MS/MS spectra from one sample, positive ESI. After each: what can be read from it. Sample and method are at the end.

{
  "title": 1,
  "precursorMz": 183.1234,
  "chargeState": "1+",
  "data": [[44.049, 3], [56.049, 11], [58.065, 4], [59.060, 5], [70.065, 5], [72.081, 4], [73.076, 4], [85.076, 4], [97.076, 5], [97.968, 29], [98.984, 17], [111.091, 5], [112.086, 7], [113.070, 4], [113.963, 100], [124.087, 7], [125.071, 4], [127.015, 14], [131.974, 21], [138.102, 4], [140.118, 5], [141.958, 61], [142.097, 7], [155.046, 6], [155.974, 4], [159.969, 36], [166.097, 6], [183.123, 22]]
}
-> C8H15N4O+; most likely C8H14N4O as [M+H]+. No structure assigned. Much of the strong signal is not assigned to this ion. Observed at 4.2 min.

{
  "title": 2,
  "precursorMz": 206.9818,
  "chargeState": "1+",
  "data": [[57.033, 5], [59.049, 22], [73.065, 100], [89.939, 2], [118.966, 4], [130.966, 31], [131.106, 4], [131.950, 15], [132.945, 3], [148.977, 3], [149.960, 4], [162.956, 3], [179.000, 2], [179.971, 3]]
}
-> Neutral losses: C2H5NO2 to 131.950. Observed at 4.3 min.

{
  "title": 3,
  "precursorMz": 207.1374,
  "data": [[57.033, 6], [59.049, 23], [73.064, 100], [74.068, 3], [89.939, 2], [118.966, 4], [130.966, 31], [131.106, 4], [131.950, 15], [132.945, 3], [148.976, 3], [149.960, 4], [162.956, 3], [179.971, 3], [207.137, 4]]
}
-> Tentative composition C13H19O2+. Observed at 4.3 min.
Fragment ions: m/z 57.033 C3H5O+ (C10H14O lost); m/z 59.049 C3H7O+ (C10H12O lost); m/z 73.064 C4H9O+ (C9H10O lost); m/z 131.106 C7H15O2+ (C6H4 lost); m/z 207.137 C13H19O2+ (precursor)

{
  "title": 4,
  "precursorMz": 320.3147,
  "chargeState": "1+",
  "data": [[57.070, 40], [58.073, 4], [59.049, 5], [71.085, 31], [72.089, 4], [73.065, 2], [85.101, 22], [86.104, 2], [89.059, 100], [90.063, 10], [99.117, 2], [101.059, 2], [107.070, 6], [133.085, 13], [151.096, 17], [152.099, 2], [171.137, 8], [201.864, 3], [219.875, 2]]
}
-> Tentative composition C18H42NO3+. Observed at 4.2 min.
Fragment ions: m/z 57.070 C4H9+; m/z 59.049 C3H7O+; m/z 71.085 C5H11+; m/z 85.101 C6H13+; m/z 107.070 C4H11O3+; m/z 171.137 C10H19O2+ (C8H23NO lost)
Candidates for C18H38O3 [M+NH4]+, with the chance of each: 0.23 2-(2-tetradecoxyethoxy)ethanol, CCCCCCCCCCCCCCOCCOCCO; 0.77 not listed

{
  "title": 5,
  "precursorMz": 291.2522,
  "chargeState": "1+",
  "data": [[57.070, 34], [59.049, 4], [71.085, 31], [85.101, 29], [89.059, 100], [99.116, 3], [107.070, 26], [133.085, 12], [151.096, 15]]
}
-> [M+H]+ of C16H34O4; a weak lead is 2-[2-(2-decoxyethoxy)ethoxy]ethanol, CCCCCCCCCCOCCOCCOCCO or something close to it. Class: Organooxygen compounds. Observed at 4.2 min.
Fragment ions: m/z 57.070 C4H9+; m/z 71.085 C5H11+; m/z 85.101 C6H13+; m/z 107.070 C4H11O3+ (C12H24O lost); m/z 151.096 C6H15O4+ (C10H20 lost)
Candidates for C16H34O4 [M+H]+, with the chance of each: 0.55 2-[2-(2-decoxyethoxy)ethoxy]ethanol, CCCCCCCCCCOCCOCCOCCO; 0.04 2-[2-(2-decan-2-yloxyethoxy)ethoxy]ethanol, CCCCCCCCC(C)OCCOCCOCCO; 0.41 not listed

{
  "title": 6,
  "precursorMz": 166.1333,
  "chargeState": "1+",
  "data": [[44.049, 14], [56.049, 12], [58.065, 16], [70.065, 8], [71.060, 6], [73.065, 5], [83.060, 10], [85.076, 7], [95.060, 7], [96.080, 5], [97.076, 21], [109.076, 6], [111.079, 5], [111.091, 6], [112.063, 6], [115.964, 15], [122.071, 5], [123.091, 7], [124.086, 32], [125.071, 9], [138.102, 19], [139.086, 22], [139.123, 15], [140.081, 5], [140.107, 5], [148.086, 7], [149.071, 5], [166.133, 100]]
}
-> [M+H]+ of C9H15N3; a weak lead is tetrydamine, CNc1c2c(nn1C)CCCC2 or something close to it. A better scan would help confirm this. Observed at 4.1 min.
Fragment ions: m/z 44.049 C2H6N+ (C7H10N2 lost); m/z 56.049 C3H6N+ (C6H10N2 lost); m/z 58.065 C3H8N+ (C6H8N2 lost); m/z 70.065 C4H8N+ (C5H8N2 lost); m/z 71.060 C3H7N2+ (C6H9N lost); m/z 83.060 C4H7N2+ (C5H9N lost); m/z 85.076 C4H9N2+ (C5H7N lost); m/z 95.060 C5H7N2+ (C4H9N lost); m/z 96.080 C6H10N+ (C3H6N2 lost); m/z 97.076 C5H9N2+ (C4H7N lost); m/z 109.076 C6H9N2+ (C3H7N lost); m/z 111.091 C6H11N2+ (C3H5N lost); m/z 122.071 C6H8N3+ (C3H8 lost); m/z 123.091 C7H11N2+ (C2H5N lost); m/z 124.086 C6H10N3+ (C3H6 lost); m/z 138.102 C7H12N3+ (C2H4 lost); m/z 139.123 C8H15N2+ (HCN lost); m/z 166.133 C9H16N3+ (precursor)

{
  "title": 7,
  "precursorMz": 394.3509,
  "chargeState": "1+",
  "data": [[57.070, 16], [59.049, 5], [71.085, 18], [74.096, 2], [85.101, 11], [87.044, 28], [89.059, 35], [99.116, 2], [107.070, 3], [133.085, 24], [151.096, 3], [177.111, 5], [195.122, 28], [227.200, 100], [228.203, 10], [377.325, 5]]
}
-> Tentative composition C21H48NO5+. Observed at 4.3 min.
Fragment ions: m/z 57.070 C4H9+; m/z 59.049 C3H7O+; m/z 71.085 C5H11+; m/z 85.101 C6H13+; m/z 87.044 C4H7O2+; m/z 195.122 C8H19O5+ (C13H29N lost); m/z 377.325 C21H45O5+ (NH3 lost)

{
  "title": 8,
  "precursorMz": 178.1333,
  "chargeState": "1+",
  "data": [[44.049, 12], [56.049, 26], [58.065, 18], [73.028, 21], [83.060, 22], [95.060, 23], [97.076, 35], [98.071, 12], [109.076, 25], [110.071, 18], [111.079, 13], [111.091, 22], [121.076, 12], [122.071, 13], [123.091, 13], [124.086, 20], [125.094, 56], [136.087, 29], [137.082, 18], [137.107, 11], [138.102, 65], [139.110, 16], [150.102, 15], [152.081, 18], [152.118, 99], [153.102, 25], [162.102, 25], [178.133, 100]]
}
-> Tentative composition C10H16N3+. This spectrum alone may not be enough to confirm it. Observed at 4.1 min.
Fragment ions: m/z 44.049 C2H6N+ (C8H10N2 lost); m/z 56.049 C3H6N+ (C7H10N2 lost); m/z 58.065 C3H8N+ (C7H8N2 lost); m/z 83.060 C4H7N2+ (C6H9N lost); m/z 95.060 C5H7N2+ (C5H9N lost); m/z 97.076 C5H9N2+ (C5H7N lost); m/z 98.071 C4H8N3+ (C6H8 lost); m/z 109.076 C6H9N2+ (C4H7N lost); m/z 110.071 C5H8N3+ (C5H8 lost); m/z 111.091 C6H11N2+ (C4H5N lost); m/z 121.076 C7H9N2+ (C3H7N lost); m/z 122.071 C6H8N3+ (C4H8 lost); m/z 123.091 C7H11N2+ (C3H5N lost); m/z 124.086 C6H10N3+ (C4H6 lost); m/z 136.087 C7H10N3+ (C3H6 lost); m/z 137.107 C8H13N2+ (C2H3N lost); m/z 138.102 C7H12N3+ (C3H4 lost); m/z 150.102 C8H12N3+ (C2H4 lost); m/z 152.118 C8H14N3+ (C2H2 lost); m/z 162.102 C9H12N3+ (CH4 lost); m/z 178.133 C10H16N3+ (precursor)

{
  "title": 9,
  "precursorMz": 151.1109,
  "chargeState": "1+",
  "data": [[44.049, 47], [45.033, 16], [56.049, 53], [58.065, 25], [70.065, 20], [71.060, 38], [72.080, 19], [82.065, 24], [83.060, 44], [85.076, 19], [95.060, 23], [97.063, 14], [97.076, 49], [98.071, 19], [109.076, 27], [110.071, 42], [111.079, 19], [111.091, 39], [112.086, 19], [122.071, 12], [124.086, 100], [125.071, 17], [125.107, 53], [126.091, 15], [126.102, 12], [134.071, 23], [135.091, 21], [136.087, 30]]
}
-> Small ions: 136.087 C7H10N3+, 135.091 C8H11N2+, 124.086 C6H10N3+, 122.071 C6H8N3+, 112.086 C5H10N3+, 111.091 C6H11N2+, 110.071 C5H8N3+, 109.076 C6H9N2+, 98.071 C4H8N3+, 97.076 C5H9N2+, 95.060 C5H7N2+, 85.076 C4H9N2+, 83.060 C4H7N2+, 82.065 C5H8N+, 45.033 C2H5O+. Observed at 4.1 min.

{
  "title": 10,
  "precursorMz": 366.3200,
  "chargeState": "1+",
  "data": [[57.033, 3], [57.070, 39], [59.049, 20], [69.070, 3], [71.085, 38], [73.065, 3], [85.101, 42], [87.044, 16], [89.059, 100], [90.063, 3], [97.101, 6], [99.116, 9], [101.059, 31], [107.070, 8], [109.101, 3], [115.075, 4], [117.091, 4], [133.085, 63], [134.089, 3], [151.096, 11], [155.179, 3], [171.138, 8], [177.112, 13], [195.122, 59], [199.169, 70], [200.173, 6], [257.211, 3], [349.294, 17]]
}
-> [M+NH4]+ of C19H40O5; a weak lead is 2-[2-[2-(2-undecoxyethoxy)ethoxy]ethoxy]ethanol, CCCCCCCCCCCOCCOCCOCCOCCO or something close to it. Class: Organooxygen compounds. Observed at 4.3 min.
Fragment ions: m/z 57.070 C4H9+; m/z 59.049 C3H7O+; m/z 71.085 C5H11+; m/z 85.101 C6H13+; m/z 87.044 C4H7O2+; m/z 97.101 C7H13+; m/z 99.116 C7H15+; m/z 101.059 C5H9O2+; m/z 107.070 C4H11O3+; m/z 117.091 C6H13O2+; m/z 151.096 C6H15O4+; m/z 171.138 C10H19O2+ (C9H25NO3 lost); m/z 195.122 C8H19O5+ (C11H25N lost); m/z 199.169 C12H23O2+ (C7H21NO3 lost); m/z 349.294 C19H41O5+ (NH3 lost)
Candidates for C19H40O5 [M+NH4]+, with the chance of each: 0.16 2-[2-[2-(2-undecoxyethoxy)ethoxy]ethoxy]ethanol, CCCCCCCCCCCOCCOCCOCCOCCO; 0.84 not listed

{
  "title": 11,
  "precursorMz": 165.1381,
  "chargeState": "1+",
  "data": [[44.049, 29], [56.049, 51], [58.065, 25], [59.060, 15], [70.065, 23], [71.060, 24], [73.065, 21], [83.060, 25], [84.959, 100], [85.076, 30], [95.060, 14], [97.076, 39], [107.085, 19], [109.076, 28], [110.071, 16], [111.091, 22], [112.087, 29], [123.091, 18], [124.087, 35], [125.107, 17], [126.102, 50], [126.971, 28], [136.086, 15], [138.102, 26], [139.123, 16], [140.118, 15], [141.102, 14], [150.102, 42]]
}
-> Tentative composition C10H17N2+. This spectrum alone may not be enough to confirm it. Much of the strong signal is not assigned to this ion. Observed at 4.2 min.

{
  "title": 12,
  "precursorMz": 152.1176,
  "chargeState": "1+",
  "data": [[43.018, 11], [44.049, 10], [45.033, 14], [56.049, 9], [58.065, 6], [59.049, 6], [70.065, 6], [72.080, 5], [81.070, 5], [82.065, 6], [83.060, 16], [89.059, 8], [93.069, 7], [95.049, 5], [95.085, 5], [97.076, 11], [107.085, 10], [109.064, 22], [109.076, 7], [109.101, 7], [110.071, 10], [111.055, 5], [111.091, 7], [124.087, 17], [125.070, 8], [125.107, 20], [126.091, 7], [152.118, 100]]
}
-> C8H14N3+; most likely C8H13N3 as [M+H]+. No structure assigned. Observed at 4.1 min.
Fragment ions: m/z 44.049 C2H6N+ (C6H8N2 lost); m/z 56.049 C3H6N+ (C5H8N2 lost); m/z 58.065 C3H8N+ (C5H6N2 lost); m/z 70.065 C4H8N+ (C4H6N2 lost); m/z 72.080 C4H10N+ (C4H4N2 lost); m/z 81.070 C6H9+ (C2H5N3 lost); m/z 82.065 C5H8N+ (C3H6N2 lost); m/z 83.060 C4H7N2+ (C4H7N lost); m/z 93.069 C7H9+ (CH5N3 lost); m/z 95.085 C7H11+ (CH3N3 lost); m/z 97.076 C5H9N2+ (C3H5N lost); m/z 109.076 C6H9N2+ (C2H5N lost); m/z 110.071 C5H8N3+ (C3H6 lost); m/z 111.091 C6H11N2+ (C2H3N lost); m/z 124.087 C6H10N3+ (C2H4 lost); m/z 125.107 C7H13N2+ (HCN lost); m/z 152.118 C8H14N3+ (precursor)

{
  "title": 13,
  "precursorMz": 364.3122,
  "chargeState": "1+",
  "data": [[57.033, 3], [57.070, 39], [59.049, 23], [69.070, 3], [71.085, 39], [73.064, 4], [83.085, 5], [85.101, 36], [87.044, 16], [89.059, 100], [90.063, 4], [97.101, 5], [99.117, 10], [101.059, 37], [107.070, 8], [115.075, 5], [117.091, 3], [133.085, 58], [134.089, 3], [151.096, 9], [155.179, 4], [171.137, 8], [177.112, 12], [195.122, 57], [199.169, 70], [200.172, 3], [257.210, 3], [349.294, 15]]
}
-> C20H43O5+; most likely C20H42O5 as [M+H]+. No structure assigned. What was isolated is the M+1 isotope of that ion. Observed at 4.3 min.

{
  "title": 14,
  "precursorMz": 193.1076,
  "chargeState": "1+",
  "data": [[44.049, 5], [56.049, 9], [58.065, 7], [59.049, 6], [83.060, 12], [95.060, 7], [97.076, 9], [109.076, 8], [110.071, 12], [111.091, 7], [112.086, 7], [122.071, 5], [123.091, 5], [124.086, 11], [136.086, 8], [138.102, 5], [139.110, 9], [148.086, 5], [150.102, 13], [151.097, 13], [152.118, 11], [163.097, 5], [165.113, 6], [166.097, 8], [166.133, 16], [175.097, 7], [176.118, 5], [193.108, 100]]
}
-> Tentative composition C9H13N4O+. This spectrum alone may not be enough to confirm it. Observed at 4.1 min.
Fragment ions: m/z 44.049 C2H6N+ (C7H7N3O lost); m/z 56.049 C3H6N+ (C6H7N3O lost); m/z 58.065 C3H8N+ (C6H5N3O lost); m/z 59.049 C3H7O+ (C6H6N4 lost); m/z 83.060 C4H7N2+ (C5H6N2O lost); m/z 95.060 C5H7N2+ (C4H6N2O lost); m/z 97.076 C5H9N2+ (C4H4N2O lost); m/z 109.076 C6H9N2+ (C3H4N2O lost); m/z 110.071 C5H8N3+ (C4H5NO lost); m/z 111.091 C6H11N2+ (C3H2N2O lost); m/z 112.086 C5H10N3+ (C4H3NO lost); m/z 122.071 C6H8N3+ (C3H5NO lost); m/z 123.091 C7H11N2+ (C2H2N2O lost); m/z 124.086 C6H10N3+ (C3H3NO lost); m/z 136.086 C7H10N3+ (C2H3NO lost); m/z 138.102 C7H12N3+ (C2HNO lost); m/z 148.086 C8H10N3+ (CH3NO lost); m/z 150.102 C8H12N3+ (HNCO lost); m/z 151.097 C7H11N4+ (C2H2O lost); m/z 163.097 C8H11N4+ (CH2O lost); m/z 165.113 C8H13N4+ (CO lost); m/z 166.097 C8H12N3O+ (HCN lost); m/z 175.097 C9H11N4+ (H2O lost); m/z 193.108 C9H13N4O+ (precursor)

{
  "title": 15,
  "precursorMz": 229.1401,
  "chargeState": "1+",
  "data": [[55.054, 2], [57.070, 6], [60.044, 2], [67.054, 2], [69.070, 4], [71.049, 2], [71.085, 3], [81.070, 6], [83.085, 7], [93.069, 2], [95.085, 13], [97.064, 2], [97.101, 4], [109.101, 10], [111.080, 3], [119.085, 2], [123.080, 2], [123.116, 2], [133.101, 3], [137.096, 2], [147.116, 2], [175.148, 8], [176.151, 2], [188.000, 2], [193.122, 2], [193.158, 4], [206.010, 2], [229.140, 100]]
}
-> C10H22NaO4+; most likely C10H22O4 as [M+Na]+. No structure assigned. Class: Organooxygen compounds. This ion alone may not settle the call. Observed at 4.3 min.
Fragment ions: m/z 55.054 C4H7+ (C6H15NaO4 lost); m/z 57.070 C4H9+ (C6H13NaO4 lost); m/z 67.054 C5H7+ (C5H15NaO4 lost); m/z 69.070 C5H9+ (C5H13NaO4 lost); m/z 71.049 C4H7O+ (C6H15NaO3 lost); m/z 71.085 C5H11+ (C5H11NaO4 lost); m/z 81.070 C6H9+ (C4H13NaO4 lost); m/z 83.085 C6H11+ (C4H11NaO4 lost); m/z 93.069 C7H9+ (C3H13NaO4 lost); m/z 95.085 C7H11+ (C3H11NaO4 lost); m/z 97.064 C6H9O+ (C4H13NaO3 lost); m/z 97.101 C7H13+ (C3H9NaO4 lost); m/z 109.101 C8H13+ (C2H9NaO4 lost); m/z 111.080 C7H11O+ (C3H11NaO3 lost); m/z 119.085 C9H11+ (CH11NaO4 lost); m/z 123.080 C8H11O+ (C2H11NaO3 lost); m/z 123.116 C9H15+ (CH7NaO4 lost); m/z 133.101 C10H13+ (H9NaO4 lost); m/z 137.096 C9H13O+ (CH9NaO3 lost); m/z 229.140 C10H22NaO4+ (precursor)

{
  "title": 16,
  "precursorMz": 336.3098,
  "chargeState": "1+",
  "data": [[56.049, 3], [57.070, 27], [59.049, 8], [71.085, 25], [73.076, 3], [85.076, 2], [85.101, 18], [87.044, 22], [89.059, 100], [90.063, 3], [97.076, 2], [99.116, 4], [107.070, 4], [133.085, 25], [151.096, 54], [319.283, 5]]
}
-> [M+NH4]+ of C18H38O4; probably Triethylene Glycol Monododecyl Ether, CCCCCCCCCCCCOCCOCCOCCO or a near isomer. Class: Organooxygen compounds. Observed at 4.2 min.
Fragment ions: m/z 57.070 C4H9+; m/z 59.049 C3H7O+; m/z 71.085 C5H11+; m/z 85.101 C6H13+; m/z 87.044 C4H7O2+; m/z 107.070 C4H11O3+; m/z 151.096 C6H15O4+ (C12H27N lost); m/z 319.283 C18H39O4+ (NH3 lost)
Candidates for C18H38O4 [M+NH4]+, with the chance of each: 0.34 Triethylene Glycol Monododecyl Ether, CCCCCCCCCCCCOCCOCCOCCO; 0.06 2-[2-[2-(10-methylundecoxy)ethoxy]ethoxy]ethanol, CC(C)CCCCCCCCCOCCOCCOCCO; 0.05 2-[2-[2-(3-methylundecoxy)ethoxy]ethoxy]ethanol, CCCCCCCCC(C)CCOCCOCCOCCO; 0.04 2-[2-[2-(9-methylundecoxy)ethoxy]ethoxy]ethanol, CCC(C)CCCCCCCCOCCOCCOCCO; 0.03 2-[2-[2-(5-methylundecoxy)ethoxy]ethoxy]ethanol, CCCCCCC(C)CCCCOCCOCCOCCO; 0.48 not listed

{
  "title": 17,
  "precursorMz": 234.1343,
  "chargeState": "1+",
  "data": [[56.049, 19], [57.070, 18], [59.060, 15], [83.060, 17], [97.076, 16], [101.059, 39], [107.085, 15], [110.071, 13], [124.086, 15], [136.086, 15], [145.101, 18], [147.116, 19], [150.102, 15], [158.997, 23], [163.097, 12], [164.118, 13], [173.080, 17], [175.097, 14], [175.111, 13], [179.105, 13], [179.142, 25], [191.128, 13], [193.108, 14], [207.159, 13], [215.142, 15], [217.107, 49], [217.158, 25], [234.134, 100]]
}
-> Neutral losses: NH3 to 217.107, HNCO to 191.128. Small ions: 173.080 C8H13O4+, 164.118 C9H14N3+, 163.097 C8H11N4+, 150.102 C8H12N3+, 136.086 C7H10N3+, 124.086 C6H10N3+, 110.071 C5H8N3+, 101.059 C5H9O2+, 97.076 C5H9N2+, 83.060 C4H7N2+, 59.060 C2H7N2+, 57.070 C4H9+, 56.049 C3H6N+. Observed at 4.2 min.

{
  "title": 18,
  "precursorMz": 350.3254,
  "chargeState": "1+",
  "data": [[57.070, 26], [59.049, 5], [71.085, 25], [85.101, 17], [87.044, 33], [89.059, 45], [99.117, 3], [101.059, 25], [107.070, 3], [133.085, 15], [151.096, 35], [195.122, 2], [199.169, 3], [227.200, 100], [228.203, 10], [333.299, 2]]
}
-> C19H44NO4+; most likely C19H40O4 as [M+NH4]+. No structure assigned. Class: Organooxygen compounds. Observed at 4.3 min.
Fragment ions: m/z 57.070 C4H9+; m/z 59.049 C3H7O+; m/z 71.085 C5H11+; m/z 85.101 C6H13+; m/z 87.044 C4H7O2+; m/z 101.059 C5H9O2+; m/z 151.096 C6H15O4+ (C13H29N lost)
Candidates for C19H40O4 [M+NH4]+, with the chance of each: 0.45 2-[2-(2-tridecoxyethoxy)ethoxy]ethanol, CCCCCCCCCCCCCOCCOCCOCCO; 0.05 2-[2-[2-(11-methyldodecoxy)ethoxy]ethoxy]ethanol, CC(C)CCCCCCCCCCOCCOCCOCCO; 0.50 not listed

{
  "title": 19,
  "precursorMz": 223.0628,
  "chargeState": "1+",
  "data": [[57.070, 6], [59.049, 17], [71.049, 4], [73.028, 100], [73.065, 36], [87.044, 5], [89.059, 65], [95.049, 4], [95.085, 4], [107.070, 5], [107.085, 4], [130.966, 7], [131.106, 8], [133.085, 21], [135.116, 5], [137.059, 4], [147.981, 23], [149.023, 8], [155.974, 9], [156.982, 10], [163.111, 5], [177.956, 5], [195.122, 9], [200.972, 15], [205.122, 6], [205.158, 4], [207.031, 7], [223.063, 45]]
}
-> Small ions: 133.085 C6H13O3+, 131.106 C7H15O2+, 107.070 C4H11O3+, 89.059 C4H9O2+, 87.044 C4H7O2+, 73.065 C4H9O+, 73.028 C3H5O2+, 59.049 C3H7O+, 57.070 C4H9+. Observed at 4.3 min.

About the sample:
Organism: Archangium primigenium
MS platform: Orbitrap Fusion
Method: Orbitrap Fusion
Title: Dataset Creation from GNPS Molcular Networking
